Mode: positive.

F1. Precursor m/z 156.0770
56.0500 | 2%
58.0656 | 4%
59.0609 | 3%
69.0451 | 38% C3H5N2+ loss of C3H5NO2
70.0655 | 6% C4H8N+ loss of C2H2N2O2
71.0608 | 2%
72.0812 | 5% C4H10N+ loss of C2N2O2
81.0450 | 3%
83.0606 | 3%
85.0762 | 3%
86.0602 | 3%
87.0555 | 2%
87.0919 | 4%
96.0809 | 2%
97.0762 | 12% C5H9N2+ loss of CHNO2
98.0476 | 3%
109.0764 | 4%
110.0715 | 100% C5H8N3+ loss of CH2O2
111.0748 | 6%
111.0919 | 8%
112.0871 | 5% C5H10N3+ loss of CO2
113.0823 | 2%
113.1074 | 5%
114.0665 | 6% C4H8N3O+ loss of C2H2O
114.1028 | 10%
138.0666 | 2%
138.1030 | 9%
139.1233 | 5%
Assignment: Tentatively histidine, NC(Cc1c[nH]cn1)C(=O)O (C6H9N3O2, [M+H]+). RT = 478 s.
Chance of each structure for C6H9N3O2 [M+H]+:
histidine, NC(Cc1c[nH]cn1)C(=O)O (63%)
not listed (37%)

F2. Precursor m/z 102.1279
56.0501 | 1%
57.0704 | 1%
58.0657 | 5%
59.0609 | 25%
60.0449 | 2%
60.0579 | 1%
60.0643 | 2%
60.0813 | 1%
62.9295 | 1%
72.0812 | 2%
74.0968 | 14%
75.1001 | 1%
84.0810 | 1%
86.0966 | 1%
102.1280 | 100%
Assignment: Composition C6H16N+; not identified further. RT = 491 s

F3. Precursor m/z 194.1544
56.0500 | 5% C3H6N+ loss of C9H14O
58.0656 | 28% C3H8N+ loss of C9H12O
59.0609 | 6%
60.0449 | 29% C2H6NO+ loss of C10H14
70.0655 | 6% C4H8N+ loss of C8H12O
89.0599 | 28%
93.0701 | 35% C7H9+ loss of C5H11NO
107.0857 | 15% C8H11+ loss of C4H9NO
109.0764 | 6%
110.0715 | 8%
111.0920 | 9%
112.0872 | 10%
113.0824 | 5%
124.0874 | 5%
133.0863 | 6%
135.0444 | 72%
135.1172 | 100% C10H15+ loss of C2H5NO
136.0874 | 14%
136.1207 | 10%
149.0826 | 6%
151.0979 | 7%
152.1187 | 9%
152.1437 | 15% C10H18N+ loss of C2H2O
153.1138 | 10%
154.1089 | 5%
177.1139 | 8%
178.1091 | 5%
194.1546 | 80% C12H20NO+ precursor
Assignment: Ion C12H20NO+, likely [M+H]+ of C12H19NO; structure open. This scan alone may not settle the call. RT = 492 s

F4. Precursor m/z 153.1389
56.0500 | 1% C3H6N+ loss of C6H11N
58.0656 | 1% C3H8N+ loss of C6H9N
59.0609 | 1% C2H7N2+ loss of C7H10
68.0499 | 1% C4H6N+ loss of C5H11N
69.0450 | 1% C3H5N2+ loss of C6H12
70.0655 | 3% C4H8N+ loss of C5H9N
71.0607 | 1% C3H7N2+ loss of C6H10
72.0811 | 1% C4H10N+ loss of C5H7N
83.0606 | 1% C4H7N2+ loss of C5H10
85.0398 | 1%
85.0762 | 2% C4H9N2+ loss of C5H8
94.0652 | 1% C6H8N+ loss of C3H9N
95.0605 | 3% C5H7N2+ loss of C4H10
95.0858 | 1% C7H11+ loss of C2H6N2
96.0809 | 1% C6H10N+ loss of C3H7N
97.0762 | 1% C5H9N2+ loss of C4H8
109.0763 | 2% C6H9N2+ loss of C3H8
110.0715 | 4%
111.0793 | 2%
111.0920 | 6% C6H11N2+ loss of C3H6
112.0872 | 12%
112.1123 | 8% C7H14N+ loss of C2H3N
113.0711 | 1%
113.0960 | 1%
113.1076 | 1% C6H13N2+ loss of C3H4
114.1028 | 1%
136.0874 | 4%
153.1389 | 100% C9H17N2+ precursor
Assignment: Composition C9H17N2+; not identified further. RT = 493 s

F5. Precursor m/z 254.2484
55.0549 | 10% C4H7+ loss of C12H25NO
57.0706 | 18% C4H9+ loss of C12H23NO
58.0656 | 4% C3H8N+ loss of C13H24O
60.0449 | 34% C2H6NO+ loss of C14H26
61.0484 | 4%
65.0418 | 4%
69.0703 | 48% C5H9+ loss of C11H23NO
71.0861 | 11% C5H11+ loss of C11H21NO
83.0858 | 32% C6H11+ loss of C10H21NO
84.0891 | 5%
87.0443 | 11%
88.0507 | 5%
89.0601 | 6%
94.0731 | 5%
97.1014 | 26% C7H13+ loss of C9H19NO
111.1172 | 18% C8H15+ loss of C8H17NO
120.0563 | 6%
125.1330 | 14% C9H17+ loss of C7H15NO
133.0862 | 7%
148.0875 | 6%
188.0934 | 6%
195.2116 | 5% C14H27+ loss of C2H5NO
212.2379 | 48% C14H30N+ loss of C2H2O
214.1090 | 7%
217.2535 | 5%
234.0555 | 5%
239.1491 | 6%
254.2483 | 100% C16H32NO+ precursor
Assignment: Ion C16H32NO+, likely [M+H]+ of C16H31NO; structure open. RT = 491 s

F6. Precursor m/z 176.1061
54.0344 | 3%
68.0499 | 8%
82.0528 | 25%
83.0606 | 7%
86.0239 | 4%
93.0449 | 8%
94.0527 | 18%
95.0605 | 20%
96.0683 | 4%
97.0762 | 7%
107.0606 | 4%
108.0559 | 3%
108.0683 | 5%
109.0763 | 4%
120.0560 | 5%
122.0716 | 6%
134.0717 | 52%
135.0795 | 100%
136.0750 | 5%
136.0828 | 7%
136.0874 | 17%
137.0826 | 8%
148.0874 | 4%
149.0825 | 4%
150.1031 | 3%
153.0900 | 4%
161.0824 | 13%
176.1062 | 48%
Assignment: Low-mass fragments fit 161.0824 C8H9N4+, 137.0826 C6H9N4+, 136.0874 C7H10N3+, 134.0717 C7H8N3+, 122.0716 C6H8N3+, 120.0560 C6H6N3+, 68.0499 C4H6N+. No formula scored well. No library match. RT = 482 s

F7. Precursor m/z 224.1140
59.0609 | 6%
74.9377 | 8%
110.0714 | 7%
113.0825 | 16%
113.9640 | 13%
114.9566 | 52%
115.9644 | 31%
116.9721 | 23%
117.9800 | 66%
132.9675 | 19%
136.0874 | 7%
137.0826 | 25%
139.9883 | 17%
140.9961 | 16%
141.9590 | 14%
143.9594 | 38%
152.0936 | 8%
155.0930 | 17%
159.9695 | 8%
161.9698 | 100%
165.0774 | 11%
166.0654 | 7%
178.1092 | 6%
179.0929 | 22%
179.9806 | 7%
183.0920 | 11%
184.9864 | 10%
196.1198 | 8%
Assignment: Mass differences fit CH3NO to 179.0929. Low-mass fragments fit 155.0930 C6H11N4O+, 152.0936 C6H10N5+, 137.0826 C6H9N4+, 136.0874 C7H10N3+, 113.0825 C4H9N4+, 110.0714 C5H8N3+, 59.0609 C2H7N2+. No formula scored well. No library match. RT = 489 s

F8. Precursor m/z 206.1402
56.0500 | 15% C3H6N+ loss of C7H10N4
83.0606 | 16% C4H7N2+ loss of C6H9N3
95.0606 | 17% C5H7N2+ loss of C5H9N3
97.0762 | 18% C5H9N2+ loss of C5H7N3
98.0715 | 14% C4H8N3+ loss of C6H8N2
109.0761 | 21% C6H9N2+ loss of C4H7N3
110.0715 | 20% C5H8N3+ loss of C5H8N2
111.0921 | 18% C6H11N2+ loss of C4H5N3
112.0872 | 27% C5H10N3+ loss of C5H6N2
115.9644 | 34%
122.0716 | 39% C6H8N3+ loss of C4H8N2
124.0872 | 34% C6H10N3+ loss of C4H6N2
133.0640 | 20% C7H7N3+•
137.0826 | 100% C6H9N4+ loss of C4H7N
138.1031 | 16% C7H12N3+ loss of C3H4N2
148.0873 | 29% C8H10N3+ loss of C2H6N2
149.0821 | 16% C7H9N4+ loss of C3H7N
161.0824 | 24% C8H9N4+ loss of C2H7N
163.0980 | 16% C8H11N4+ loss of C2H5N
164.0934 | 52% C7H10N5+ loss of C3H6
165.0775 | 21%
165.1137 | 37% C8H13N4+ loss of C2H3N
166.1089 | 21% C7H12N5+ loss of C3H4
174.0905 | 28% C9H10N4+•
177.1141 | 15%
179.0932 | 47%
189.1140 | 41% C10H13N4+ loss of NH3
206.1402 | 61% C10H16N5+ precursor
Assignment: Ion formula probably C10H16N5+. RT = 490 s

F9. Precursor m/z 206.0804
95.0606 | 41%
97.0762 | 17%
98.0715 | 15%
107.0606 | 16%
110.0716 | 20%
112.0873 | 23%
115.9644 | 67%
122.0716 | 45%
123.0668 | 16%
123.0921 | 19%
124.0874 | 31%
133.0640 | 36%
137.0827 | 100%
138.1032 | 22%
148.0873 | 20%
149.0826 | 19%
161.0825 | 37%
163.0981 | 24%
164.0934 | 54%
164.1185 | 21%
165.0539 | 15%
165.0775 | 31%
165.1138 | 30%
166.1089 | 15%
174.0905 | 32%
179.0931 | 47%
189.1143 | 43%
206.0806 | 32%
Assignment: Low-mass fragments fit 161.0825 C8H9N4+, 149.0826 C7H9N4+, 148.0873 C8H10N3+, 137.0827 C6H9N4+, 124.0874 C6H10N3+, 123.0668 C5H7N4+, 112.0873 C5H10N3+, 110.0716 C5H8N3+, 98.0715 C4H8N3+, 97.0762 C5H9N2+, 95.0606 C5H7N2+. Commonly read as 110.0716 (histidine immonium), though other structures fit. No formula scored well. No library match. RT = 480 s

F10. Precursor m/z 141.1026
55.0548 | 7% C4H7+ loss of C3H6N2O
56.0500 | 4% C3H6N+ loss of C4H7NO
58.0657 | 17% C3H8N+ loss of C4H5NO
59.0609 | 20% C2H7N2+ loss of C5H6O
60.0449 | 18% C2H6NO+ loss of C5H7N
69.0451 | 22% C3H5N2+ loss of C4H8O
70.0655 | 6% C4H8N+ loss of C3H5NO
72.0812 | 3%
74.0968 | 11% C4H12N+ loss of C3HNO
82.0654 | 35% C5H8N+ loss of C2H5NO
83.0607 | 3%
83.0687 | 3%
83.0858 | 20% C6H11+ loss of CH2N2O
84.0810 | 4%
95.0605 | 14% C5H7N2+ loss of C2H6O
97.0762 | 5% C5H9N2+ loss of C2H4O
98.0715 | 8%
98.0966 | 13% C6H12N+ loss of HNCO
99.0919 | 100% C5H11N2+ loss of C2H2O
100.0507 | 11%
100.0758 | 9% C5H10NO+ loss of C2H3N
100.0870 | 10%
100.0952 | 7%
100.1123 | 39%
101.0712 | 11% C4H9N2O+ loss of C3H4
118.9677 | 4%
122.0715 | 4%
141.1027 | 29% C7H13N2O+ precursor
Assignment: Ion C7H13N2O+, likely [M+H]+ of C7H12N2O; structure open. RT = 494 s

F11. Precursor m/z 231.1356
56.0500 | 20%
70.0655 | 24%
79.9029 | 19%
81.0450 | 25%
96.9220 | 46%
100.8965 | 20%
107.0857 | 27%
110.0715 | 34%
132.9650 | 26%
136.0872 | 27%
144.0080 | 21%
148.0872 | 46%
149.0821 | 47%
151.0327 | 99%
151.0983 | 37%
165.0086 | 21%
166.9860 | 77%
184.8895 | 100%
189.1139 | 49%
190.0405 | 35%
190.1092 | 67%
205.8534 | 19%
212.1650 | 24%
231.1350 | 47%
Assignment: Composition C11H15N6+; not identified further. This ion alone may not settle the call. RT = 492 s

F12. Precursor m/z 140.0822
56.0500 | 10% C3H6N+ loss of C3H4N2O
57.0452 | 7% C2H5N2+ loss of C4H5NO
58.0292 | 8% C2H4NO+ loss of C4H6N2
58.0656 | 9% C3H8N+ loss of C3H2N2O
59.0609 | 7% C2H7N2+ loss of C4H3NO
70.0655 | 6% C4H8N+ loss of C2H2N2O
71.0608 | 7% C3H7N2+ loss of C3H3NO
72.0811 | 4% C4H10N+ loss of C2N2O
81.0450 | 11% C4H5N2+ loss of C2H5NO
82.0654 | 10% C5H8N+ loss of CH2N2O
83.0606 | 6% C4H7N2+ loss of C2H3NO
95.0605 | 42% C5H7N2+ loss of CH3NO
96.0810 | 5%
97.0762 | 14% C5H9N2+ loss of HNCO
98.0714 | 100% C4H8N3+ loss of C2H2O
98.0966 | 5%
99.0555 | 11% C4H7N2O+ loss of C2H3N
99.0748 | 6%
99.0918 | 12%
100.0506 | 10% C3H6N3O+ loss of C3H4
108.0684 | 23%
111.0920 | 5%
112.0872 | 5% C5H10N3+ loss of CO
116.9722 | 20%
122.0716 | 47% C6H8N3+ loss of H2O
123.0750 | 6%
123.0919 | 16%
140.0822 | 26% C6H10N3O+ precursor
Assignment: Ion C6H10N3O+, likely [M+H]+ of C6H9N3O; structure open. RT = 483 s

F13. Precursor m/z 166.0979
56.0500 | 1%
59.0609 | 3%
67.0294 | 2%
68.0498 | 1%
70.0655 | 1%
81.0450 | 1%
82.0653 | 1%
83.0606 | 5% C4H7N2+ loss of C4H5NO
84.0811 | 1%
97.0762 | 1%
107.0493 | 3%
107.0606 | 4%
109.0763 | 4% C6H9N2+ loss of C2H3NO
111.0918 | 2%
122.0716 | 4% C6H8N3+ loss of C2H4O
123.0918 | 1%
124.0873 | 100% C6H10N3+ loss of C2H2O
125.0825 | 69%
125.1077 | 1%
126.0858 | 2%
126.1029 | 3%
138.1028 | 1%
148.0872 | 4% C8H10N3+ loss of H2O
149.0825 | 5%
150.1028 | 5%
166.0978 | 27% C8H12N3O+ precursor
Assignment: Ion C8H12N3O+, likely [M+H]+ of C8H11N3O; structure open. RT = 492 s.
Chance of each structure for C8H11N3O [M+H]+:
N-(2,5-dimethylpyrimidin-4-yl)acetamide, CC(=O)Nc1nc(C)ncc1C (in silico) (9%)
CC(=O)Nc1cnc(C)nc1C (in silico) (4%)
CC(=O)Nc1nc(C)cnc1C (in silico) (4%)
not listed (83%)

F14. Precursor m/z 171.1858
59.0609 | 4%
72.0811 | 13% C4H10N+ loss of C6H13N
85.0763 | 5% C4H9N2+ loss of C6H14
86.0604 | 2%
86.0967 | 8% C5H12N+ loss of C5H11N
87.0556 | 2%
89.0712 | 3%
90.0214 | 3%
91.0292 | 19%
97.0761 | 2%
100.1122 | 100% C6H14N+ loss of C4H9N
101.1157 | 7%
111.0918 | 2%
112.0871 | 3%
113.0713 | 2%
113.1075 | 2%
125.0908 | 2%
126.1030 | 5%
128.1438 | 5% C8H18N+ loss of C2H5N
130.0404 | 2%
130.0615 | 6%
131.0482 | 2%
132.0561 | 19%
138.1031 | 2%
146.0718 | 2%
150.0666 | 3%
154.1342 | 3%
171.1860 | 7% C10H23N2+ precursor
Assignment: Ion C10H23N2+, likely [M+H]+ of C10H22N2; structure open. RT = 482 s

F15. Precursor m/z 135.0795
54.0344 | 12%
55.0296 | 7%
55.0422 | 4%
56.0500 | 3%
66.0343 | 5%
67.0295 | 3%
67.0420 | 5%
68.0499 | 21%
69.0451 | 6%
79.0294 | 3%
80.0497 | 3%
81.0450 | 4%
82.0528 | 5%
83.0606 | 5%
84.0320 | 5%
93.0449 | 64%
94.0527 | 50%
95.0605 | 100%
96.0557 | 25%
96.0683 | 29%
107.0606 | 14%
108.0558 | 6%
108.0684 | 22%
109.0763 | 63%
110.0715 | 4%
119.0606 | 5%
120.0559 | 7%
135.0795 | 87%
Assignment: Mass differences fit HCN to 108.0684. Low-mass fragments fit 120.0559 C6H6N3+, 119.0606 C7H7N2+, 108.0558 C5H6N3+, 107.0606 C6H7N2+, 96.0557 C4H6N3+, 95.0605 C5H7N2+, 93.0449 C5H5N2+, 69.0451 C3H5N2+, 68.0499 C4H6N+, 66.0343 C4H4N+. No formula scored well. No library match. RT = 488 s

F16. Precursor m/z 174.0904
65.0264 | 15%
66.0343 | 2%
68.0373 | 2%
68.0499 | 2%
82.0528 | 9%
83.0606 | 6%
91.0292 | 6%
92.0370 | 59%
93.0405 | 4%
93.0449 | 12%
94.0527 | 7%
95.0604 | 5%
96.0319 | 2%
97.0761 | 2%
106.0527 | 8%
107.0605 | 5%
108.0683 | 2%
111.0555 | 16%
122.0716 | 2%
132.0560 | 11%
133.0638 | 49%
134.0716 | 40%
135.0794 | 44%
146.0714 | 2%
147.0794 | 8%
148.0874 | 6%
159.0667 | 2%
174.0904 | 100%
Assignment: Mass differences fit HCN to 147.0794. Low-mass fragments fit 134.0716 C7H8N3+, 132.0560 C7H6N3+, 107.0605 C6H7N2+. No formula scored well. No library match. RT = 484 s

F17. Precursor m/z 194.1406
59.0609 | 26% C2H7N2+ loss of C7H9N3
70.0655 | 25% C4H8N+ loss of C5H8N4
71.0608 | 19% C3H7N2+ loss of C6H9N3
83.0606 | 25% C4H7N2+ loss of C5H9N3
85.0762 | 24% C4H9N2+ loss of C5H7N3
89.0598 | 24%
97.0762 | 28% C5H9N2+ loss of C4H7N3
109.0763 | 29% C6H9N2+ loss of C3H7N3
110.0715 | 34% C5H8N3+ loss of C4H8N2
111.0918 | 45% C6H11N2+ loss of C3H5N3
112.0871 | 45% C5H10N3+ loss of C4H6N2
113.0824 | 35% C4H9N4+ loss of C5H7N
122.0716 | 21% C6H8N3+ loss of C3H8N2
124.0871 | 17% C6H10N3+ loss of C3H6N2
135.1172 | 100%
136.0874 | 75% C7H10N3+ loss of C2H6N2
137.0825 | 24% C6H9N4+ loss of C3H7N
138.1031 | 20% C7H12N3+ loss of C2H4N2
149.0823 | 47% C7H9N4+ loss of C2H7N
150.1028 | 24% C8H12N3+ loss of CH4N2
151.0981 | 26% C7H11N4+ loss of C2H5N
152.1184 | 23% C8H14N3+ loss of CH2N2
153.1139 | 33% C7H13N4+ loss of C2H3N
154.1089 | 53% C6H12N5+ loss of C3H4
155.0930 | 17%
177.1138 | 51%
178.1091 | 38% C8H12N5+ loss of CH4
194.1407 | 43% C9H16N5+ precursor
Assignment: Ion formula probably C9H16N5+. RT = 481 s

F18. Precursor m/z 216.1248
56.0500 | 13% C3H6N+ loss of C8H8N4
81.0450 | 19% C4H5N2+ loss of C7H9N3
83.0607 | 15% C4H7N2+ loss of C7H7N3
93.0449 | 16% C5H5N2+ loss of C6H9N3
95.0605 | 21% C5H7N2+ loss of C6H7N3
97.0762 | 33% C5H9N2+ loss of C6H5N3
107.0607 | 26% C6H7N2+ loss of C5H7N3
110.0715 | 12% C5H8N3+ loss of C6H6N2
122.0716 | 31% C6H8N3+ loss of C5H6N2
124.0875 | 12% C6H10N3+ loss of C5H4N2
133.0639 | 15% C7H7N3+•
134.0717 | 92% C7H8N3+ loss of C4H6N2
135.0671 | 35% C6H7N4+ loss of C5H7N
135.0798 | 13% C7H9N3+•
136.0748 | 15%
136.0873 | 21% C7H10N3+ loss of C4H4N2
148.0873 | 16% C8H10N3+ loss of C3H4N2
149.0822 | 21% C7H9N4+ loss of C4H5N
160.0746 | 12% C8H8N4+•
161.0824 | 26% C8H9N4+ loss of C3H5N
173.0826 | 39% C9H9N4+ loss of C2H5N
174.0908 | 54% C9H10N4+•
175.0987 | 85% C9H11N4+ loss of C2H3N
176.0934 | 42% C8H10N5+ loss of C3H4
176.1058 | 26% C9H12N4+•
177.1016 | 14%
200.0937 | 42% C10H10N5+ loss of CH4
216.1247 | 100% C11H14N5+ precursor
Assignment: Composition C11H14N5+; not identified further. This scan alone may not settle the call. RT = 485 s

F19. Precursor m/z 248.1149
59.0498 | 3%
85.0763 | 4% C4H9N2+ loss of C7H5N3O2
91.8918 | 4%
95.0606 | 5% C5H7N2+ loss of C6H7N3O2
110.0716 | 7% C5H8N3+ loss of C6H6N2O2
111.0920 | 4% C6H11N2+ loss of C5H3N3O2
117.0757 | 3%
120.0562 | 5% C6H6N3+ loss of C5H8N2O2
122.0715 | 4%
134.0719 | 4% C7H8N3+ loss of C4H6N2O2
135.9886 | 4%
136.0872 | 4% C7H10N3+ loss of C4H4N2O2
137.0826 | 64% C6H9N4+ loss of C5H5NO2
137.8414 | 4%
138.0858 | 4%
151.0981 | 3%
161.0824 | 100% C8H9N4+ loss of C3H5NO2
162.0800 | 4%
162.0858 | 13%
165.0773 | 12% C7H9N4O+ loss of C4H5NO
177.8002 | 3%
179.0930 | 82% C8H11N4O+ loss of C3H3NO
180.0966 | 7%
202.1094 | 11% C10H12N5+ loss of CH2O2
204.1246 | 4%
207.0882 | 13% C9H11N4O2+ loss of C2H3N
220.1194 | 23% C10H14N5O+ loss of CO
221.1230 | 5%
Assignment: Ion formula probably C11H14N5O2+. RT = 488 s

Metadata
Source: Homo sapiens
Mass spectrometer: Q Exactive
Material: serum
Dataset: U19 T1000 Serum Untargeted Metabolomics
Repository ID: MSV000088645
